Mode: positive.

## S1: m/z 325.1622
m/z=69.0708, I=3 (C5H9+)
m/z=95.0862, I=5 (C7H11+)
m/z=97.0655, I=4 (C6H9O+)
m/z=106.9514, I=3
m/z=109.0653, I=4 (C7H9O+)
m/z=109.1016, I=4 (C8H13+)
m/z=121.1017, I=3
m/z=123.0419, I=17 (C5H8NaO2+)
m/z=123.0802, I=7
m/z=137.0961, I=3
m/z=179.0678, I=14 (C8H12NaO3+)
m/z=181.0838, I=5 (C8H14NaO3+)
m/z=183.0628, I=4 (C7H12NaO4+)
m/z=193.0837, I=11 (C9H14NaO3+)
m/z=209.0791, I=4 (C9H14NaO4+)
m/z=237.1095, I=29 (C11H18NaO4+)
m/z=251.1262, I=3 (C12H20NaO4+)
m/z=261.8957, I=3
m/z=265.1416, I=4 (C13H22NaO4+)
m/z=267.1201, I=23 (C12H20NaO5+)
m/z=284.2947, I=25
m/z=325.1629, I=100 (precursor)
Ion C15H26NaO6+, likely [M+Na]+ of C15H26O6; structure open. Observed at 14.6 min.

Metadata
Source given for the study: environmental samples
This injection: extract: PPL solid-phase extraction; method: laboratory 12; material: algae extract
Study: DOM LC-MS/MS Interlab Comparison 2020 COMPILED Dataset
